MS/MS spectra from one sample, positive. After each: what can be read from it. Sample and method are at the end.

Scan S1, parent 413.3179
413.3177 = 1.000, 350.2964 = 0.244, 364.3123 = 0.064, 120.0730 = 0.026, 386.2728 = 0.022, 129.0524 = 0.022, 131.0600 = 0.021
Fragments with one fitting formula: 131.0600 C8H7N2+. Tentative formulas, best first: C26H41N2O2+ 0.09. Retention 269 s.

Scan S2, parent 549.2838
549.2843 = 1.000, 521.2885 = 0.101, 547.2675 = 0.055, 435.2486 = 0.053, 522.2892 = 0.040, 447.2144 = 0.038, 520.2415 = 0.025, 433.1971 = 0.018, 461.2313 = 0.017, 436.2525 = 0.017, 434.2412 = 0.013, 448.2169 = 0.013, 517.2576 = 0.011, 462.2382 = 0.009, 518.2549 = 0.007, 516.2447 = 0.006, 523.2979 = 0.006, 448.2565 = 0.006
Precursor loses CO to 521.2885, CH4O to 517.2576. Retention 347 s.

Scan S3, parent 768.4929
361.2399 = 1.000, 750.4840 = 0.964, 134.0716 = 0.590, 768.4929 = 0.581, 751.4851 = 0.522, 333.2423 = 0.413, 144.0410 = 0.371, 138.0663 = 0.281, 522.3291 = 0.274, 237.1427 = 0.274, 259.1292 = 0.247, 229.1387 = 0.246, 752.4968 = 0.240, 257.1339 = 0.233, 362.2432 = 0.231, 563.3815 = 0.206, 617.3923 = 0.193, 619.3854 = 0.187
Fragments with one fitting formula: 138.0663 C6H8N3O+, 134.0716 C7H8N3+. Retention 172 s.

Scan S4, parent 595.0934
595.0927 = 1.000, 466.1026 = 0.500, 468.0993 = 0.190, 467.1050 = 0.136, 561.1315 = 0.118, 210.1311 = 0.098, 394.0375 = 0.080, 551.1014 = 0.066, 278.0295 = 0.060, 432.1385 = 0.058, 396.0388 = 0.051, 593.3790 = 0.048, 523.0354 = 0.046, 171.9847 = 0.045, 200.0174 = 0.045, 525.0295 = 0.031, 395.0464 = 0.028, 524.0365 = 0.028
Precursor loses CO2 to 551.1014. Tentative formulas, best first: C19H24N4O16P+ 0.26. Retention 42 s.

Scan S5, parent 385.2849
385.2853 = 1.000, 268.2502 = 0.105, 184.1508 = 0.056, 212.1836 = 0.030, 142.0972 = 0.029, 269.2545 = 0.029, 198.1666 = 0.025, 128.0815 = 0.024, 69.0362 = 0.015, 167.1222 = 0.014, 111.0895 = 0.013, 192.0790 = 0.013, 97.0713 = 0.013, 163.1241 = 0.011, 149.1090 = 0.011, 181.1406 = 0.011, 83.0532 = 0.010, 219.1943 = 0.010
Fragments with one fitting formula: 142.0972 C6H12N3O+, 128.0815 C5H10N3O+. Retention 207 s.

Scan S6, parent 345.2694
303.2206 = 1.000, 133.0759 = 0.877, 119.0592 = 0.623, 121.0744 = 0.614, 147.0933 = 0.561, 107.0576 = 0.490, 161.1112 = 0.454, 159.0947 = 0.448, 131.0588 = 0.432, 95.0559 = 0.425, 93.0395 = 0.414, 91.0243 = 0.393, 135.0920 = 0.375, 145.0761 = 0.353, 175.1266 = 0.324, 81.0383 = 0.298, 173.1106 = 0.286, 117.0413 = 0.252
Fragments with one fitting formula: 145.0761 C9H9N2+, 135.0920 C8H11N2+, 133.0759 C8H9N2+. Retention 339 s.

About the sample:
Organism: Moorena bouillonii
Acquired on: impact HD
Run details: material: cyanobacterial biomass; extract: dichloromethane-methanol (2:1); latitude and longitude as deposited: 14.28 S, 170.72 W; shrimp association: shrimp; setting: American Samoa
Project: Moorena bouillonii extracts
Tags: Cyanobacterium, Moorena bouillonii
Repository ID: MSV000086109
